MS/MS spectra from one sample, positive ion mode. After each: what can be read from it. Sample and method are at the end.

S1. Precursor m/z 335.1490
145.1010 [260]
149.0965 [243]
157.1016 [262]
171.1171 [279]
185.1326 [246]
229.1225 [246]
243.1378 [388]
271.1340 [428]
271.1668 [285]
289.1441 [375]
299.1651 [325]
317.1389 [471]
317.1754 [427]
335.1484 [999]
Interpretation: Ion C18H23O6+, likely [M+H]+ of C18H22O6; structure open. Eluted at 6.3 min.
Assigned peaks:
m/z 145.1010 C11H13+
m/z 149.0965 C10H13O+
m/z 157.1016 C12H13+
m/z 171.1171 C13H15+
m/z 185.1326 C14H17+
m/z 229.1225 C15H17O2+
m/z 243.1378 C16H19O2+ (C2H4O4 lost)
m/z 271.1340 C17H19O3+ (CH2O2 + H2O lost)
m/z 289.1441 C17H21O4+ (CH2O2 lost)
m/z 317.1389 C18H21O5+ (H2O lost)
m/z 335.1484 precursor

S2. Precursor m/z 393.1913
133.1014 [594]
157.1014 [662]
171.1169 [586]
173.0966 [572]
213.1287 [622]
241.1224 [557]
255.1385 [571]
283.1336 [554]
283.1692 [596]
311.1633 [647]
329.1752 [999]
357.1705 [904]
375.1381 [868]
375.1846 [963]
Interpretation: Ion C21H29O7+, likely [M+H]+ of C21H28O7; structure open. Eluted at 6.4 min.
Assigned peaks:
m/z 133.1014 C10H13+
m/z 157.1014 C12H13+
m/z 171.1169 C13H15+
m/z 173.0966 C12H13O+
m/z 241.1224 C16H17O2+
m/z 255.1385 C17H19O2+
m/z 283.1336 C18H19O3+
m/z 283.1692 C19H23O2+
m/z 329.1752 C20H25O4+ (CH2O2 + H2O lost)
m/z 357.1705 C21H25O5+ (2 H2O lost)

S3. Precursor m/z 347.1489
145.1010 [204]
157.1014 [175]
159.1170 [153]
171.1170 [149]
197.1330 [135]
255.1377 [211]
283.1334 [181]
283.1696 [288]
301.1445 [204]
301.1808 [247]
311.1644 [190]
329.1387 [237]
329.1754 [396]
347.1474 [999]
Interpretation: Best ion formula, uncertain: C17H24NaO6+. Eluted at 6.5 min.
Assigned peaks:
m/z 145.1010 C11H13+
m/z 157.1014 C12H13+
m/z 159.1170 C12H15+
m/z 171.1170 C13H15+
m/z 197.1330 C15H17+
m/z 255.1377 C17H19O2+ (H5NaO4 lost)
m/z 347.1474 precursor

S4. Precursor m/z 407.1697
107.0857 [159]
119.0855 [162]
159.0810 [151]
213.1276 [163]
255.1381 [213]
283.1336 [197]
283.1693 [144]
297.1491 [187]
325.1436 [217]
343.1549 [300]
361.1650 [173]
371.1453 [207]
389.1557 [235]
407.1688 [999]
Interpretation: Ion C21H27O8+, likely [M+H]+ of C21H26O8; structure open. Eluted at 6.1 min.
Assigned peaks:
m/z 107.0857 C8H11+
m/z 119.0855 C9H11+
m/z 159.0810 C11H11O+
m/z 213.1276 C15H17O+
m/z 255.1381 C17H19O2+
m/z 283.1336 C18H19O3+
m/z 283.1693 C19H23O2+
m/z 297.1491 C19H21O3+
m/z 325.1436 C20H21O4+ (CH6O4 lost)
m/z 343.1549 C20H23O5+ (CH2O2 + H2O lost)
m/z 361.1650 C20H25O6+ (CH2O2 lost)
m/z 407.1688 precursor

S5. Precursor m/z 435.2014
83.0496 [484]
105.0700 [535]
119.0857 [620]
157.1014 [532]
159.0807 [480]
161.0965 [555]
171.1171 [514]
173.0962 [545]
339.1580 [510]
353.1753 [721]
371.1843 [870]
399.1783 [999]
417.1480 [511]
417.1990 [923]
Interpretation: Best ion formula, uncertain: C23H31O8+. Eluted at 6.4 min.
Assigned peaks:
m/z 83.0496 C5H7O+
m/z 105.0700 C8H9+
m/z 119.0857 C9H11+
m/z 157.1014 C12H13+
m/z 159.0807 C11H11O+
m/z 161.0965 C11H13O+
m/z 171.1171 C13H15+
m/z 173.0962 C12H13O+
m/z 353.1753 C22H25O4+ (CH6O4 lost)

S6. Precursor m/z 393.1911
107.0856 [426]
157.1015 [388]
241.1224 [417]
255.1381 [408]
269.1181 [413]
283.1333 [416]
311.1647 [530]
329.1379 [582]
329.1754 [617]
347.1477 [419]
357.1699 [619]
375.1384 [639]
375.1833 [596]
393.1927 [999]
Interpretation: Ion C21H29O7+, likely [M+H]+ of C21H28O7; structure open. Eluted at 6.0 min.
Assigned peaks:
m/z 107.0856 C8H11+
m/z 157.1015 C12H13+
m/z 241.1224 C16H17O2+
m/z 255.1381 C17H19O2+
m/z 283.1333 C18H19O3+
m/z 311.1647 C20H23O3+ (CH6O4 lost)
m/z 329.1379 C19H21O5+ (C2H8O2 lost)
m/z 329.1754 C20H25O4+ (CH2O2 + H2O lost)
m/z 357.1699 C21H25O5+ (2 H2O lost)
m/z 393.1927 precursor

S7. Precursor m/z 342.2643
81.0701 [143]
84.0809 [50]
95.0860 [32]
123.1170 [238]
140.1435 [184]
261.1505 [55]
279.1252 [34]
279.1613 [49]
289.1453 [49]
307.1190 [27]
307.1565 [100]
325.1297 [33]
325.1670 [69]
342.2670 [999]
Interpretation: Fragments with one fitting formula: 140.1435 C9H18N+, 123.1170 C9H15+, 95.0860 C7H11+, 84.0809 C5H10N+, 81.0701 C6H9+. Commonly read as 84.0809 (lysine or pipecolate immonium), though other structures fit. Candidate ion formulas, none certain: C19H36NO4+ (37% of fragment height). Eluted at 6.3 min.

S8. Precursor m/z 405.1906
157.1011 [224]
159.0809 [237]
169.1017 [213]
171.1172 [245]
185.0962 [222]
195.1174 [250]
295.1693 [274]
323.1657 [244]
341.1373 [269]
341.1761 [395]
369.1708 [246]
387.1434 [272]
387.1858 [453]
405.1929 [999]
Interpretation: Ion C22H29O7+, likely [M+H]+ of C22H28O7; structure open. Eluted at 6.0 min.
Assigned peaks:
m/z 157.1011 C12H13+
m/z 159.0809 C11H11O+
m/z 169.1017 C13H13+
m/z 171.1172 C13H15+
m/z 185.0962 C13H13O+
m/z 195.1174 C15H15+
m/z 295.1693 C20H23O2+
m/z 341.1761 C21H25O4+ (CH2O2 + H2O lost)
m/z 369.1708 C22H25O5+ (2 H2O lost)
m/z 405.1929 precursor

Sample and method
Source given for the study: environmental samples
MS platform: Q Exactive
Extract: solid phase extraction (PPL), methanol
Method: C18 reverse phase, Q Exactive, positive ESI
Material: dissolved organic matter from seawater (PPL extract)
Study: Lab ETNP 2017 and 2018
Repository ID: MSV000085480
